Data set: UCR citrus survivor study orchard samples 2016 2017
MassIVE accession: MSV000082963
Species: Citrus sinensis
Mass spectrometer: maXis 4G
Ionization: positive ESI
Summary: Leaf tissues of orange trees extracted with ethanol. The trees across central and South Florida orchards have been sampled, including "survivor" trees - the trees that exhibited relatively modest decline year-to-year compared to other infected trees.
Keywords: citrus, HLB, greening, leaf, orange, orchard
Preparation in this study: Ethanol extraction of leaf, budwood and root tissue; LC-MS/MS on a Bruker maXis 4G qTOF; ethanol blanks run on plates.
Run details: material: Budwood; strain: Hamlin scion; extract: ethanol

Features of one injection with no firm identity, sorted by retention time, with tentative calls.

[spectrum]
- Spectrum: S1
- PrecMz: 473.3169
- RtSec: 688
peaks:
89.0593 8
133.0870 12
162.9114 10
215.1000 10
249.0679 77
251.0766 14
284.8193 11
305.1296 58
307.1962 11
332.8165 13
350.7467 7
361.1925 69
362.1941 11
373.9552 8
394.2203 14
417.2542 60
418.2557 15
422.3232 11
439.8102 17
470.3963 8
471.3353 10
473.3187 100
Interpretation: Likely formula C29H45O3P ([M+H]+, ion C29H46O3P+). This scan alone may not settle the call.
Ranked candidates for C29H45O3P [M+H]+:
0.20 CC(C)(C)c1ccc(OP(C)(=O)Oc2ccc(C(C)(C)C)cc2C(C)(C)C)c(C(C)(C)C)c1
0.11 bis(2,4-ditert-butylphenyl) methyl phosphite, COP(Oc1ccc(C(C)(C)C)cc1C(C)(C)C)Oc1ccc(C(C)(C)C)cc1C(C)(C)C
0.09 Cc1cc(C(C)(C)C)c(OP(O)Oc2ccc(C(C)(C)C)cc2C(C)(C)C)c(C(C)(C)C)c1
0.60 not listed
Peaks:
249.0679: C13H14O3P+
305.1296: C17H22O3P+
361.1925: C21H30O3P+
417.2542: C25H38O3P+
473.3187: C29H46O3P+ precursor

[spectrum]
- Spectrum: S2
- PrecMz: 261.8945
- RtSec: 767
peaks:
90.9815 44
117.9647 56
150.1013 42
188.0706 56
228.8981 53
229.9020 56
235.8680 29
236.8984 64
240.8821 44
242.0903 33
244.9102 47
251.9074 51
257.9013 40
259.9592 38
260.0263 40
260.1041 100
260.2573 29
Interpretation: Likely inorganic or metal-containing ion.

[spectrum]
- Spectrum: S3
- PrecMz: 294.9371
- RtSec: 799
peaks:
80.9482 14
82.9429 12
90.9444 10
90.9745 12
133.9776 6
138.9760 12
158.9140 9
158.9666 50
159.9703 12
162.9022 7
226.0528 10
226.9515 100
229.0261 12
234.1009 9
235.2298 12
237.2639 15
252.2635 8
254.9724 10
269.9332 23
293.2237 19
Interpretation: Likely inorganic or metal-containing ion.

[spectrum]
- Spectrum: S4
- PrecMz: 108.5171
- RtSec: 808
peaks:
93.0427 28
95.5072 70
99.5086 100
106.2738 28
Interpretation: Likely inorganic or metal-containing ion. This scan alone may not settle the call.

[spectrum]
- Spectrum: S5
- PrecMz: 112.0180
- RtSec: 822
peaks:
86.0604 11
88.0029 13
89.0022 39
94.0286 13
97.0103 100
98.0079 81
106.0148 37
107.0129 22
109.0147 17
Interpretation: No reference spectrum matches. Formula: undetermined.

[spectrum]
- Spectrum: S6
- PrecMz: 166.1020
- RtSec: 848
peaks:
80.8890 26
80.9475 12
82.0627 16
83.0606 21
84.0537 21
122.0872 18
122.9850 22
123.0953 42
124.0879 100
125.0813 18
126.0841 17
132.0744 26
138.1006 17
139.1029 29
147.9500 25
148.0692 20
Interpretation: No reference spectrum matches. Formula: undetermined. Losses from the precursor: HNCO to 123.0953.

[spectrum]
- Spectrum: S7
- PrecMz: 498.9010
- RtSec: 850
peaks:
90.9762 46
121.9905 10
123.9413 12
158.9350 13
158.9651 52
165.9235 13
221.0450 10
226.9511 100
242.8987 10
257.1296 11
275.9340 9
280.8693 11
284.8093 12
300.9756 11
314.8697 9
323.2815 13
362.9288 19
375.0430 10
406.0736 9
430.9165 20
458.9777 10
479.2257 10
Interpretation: Likely inorganic or metal-containing ion.

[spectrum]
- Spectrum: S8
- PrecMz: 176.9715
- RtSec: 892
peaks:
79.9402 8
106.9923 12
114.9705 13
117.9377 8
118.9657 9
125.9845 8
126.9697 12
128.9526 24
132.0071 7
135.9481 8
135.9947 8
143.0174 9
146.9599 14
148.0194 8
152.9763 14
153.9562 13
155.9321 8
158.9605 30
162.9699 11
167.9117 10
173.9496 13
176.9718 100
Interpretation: Ion formula probably CH7O6P2+.

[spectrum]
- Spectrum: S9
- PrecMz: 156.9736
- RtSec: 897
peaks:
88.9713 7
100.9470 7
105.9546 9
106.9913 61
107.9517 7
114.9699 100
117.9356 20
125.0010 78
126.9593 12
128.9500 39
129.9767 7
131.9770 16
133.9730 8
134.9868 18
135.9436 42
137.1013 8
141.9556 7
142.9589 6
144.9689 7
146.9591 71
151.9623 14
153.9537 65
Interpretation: Likely inorganic or metal-containing ion.

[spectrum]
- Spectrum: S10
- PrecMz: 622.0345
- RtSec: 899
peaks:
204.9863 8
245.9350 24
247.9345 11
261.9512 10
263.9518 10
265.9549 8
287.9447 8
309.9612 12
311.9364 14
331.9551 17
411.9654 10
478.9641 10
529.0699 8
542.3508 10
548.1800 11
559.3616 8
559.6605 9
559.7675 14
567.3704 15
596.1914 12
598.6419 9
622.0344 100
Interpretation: Likely inorganic or metal-containing ion.

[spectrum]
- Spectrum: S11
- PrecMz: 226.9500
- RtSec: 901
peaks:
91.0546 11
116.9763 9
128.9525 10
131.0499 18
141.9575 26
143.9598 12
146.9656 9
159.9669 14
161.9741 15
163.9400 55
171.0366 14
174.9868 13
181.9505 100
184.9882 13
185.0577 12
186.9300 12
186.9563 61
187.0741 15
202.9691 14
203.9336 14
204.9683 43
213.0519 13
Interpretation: Likely inorganic or metal-containing ion.
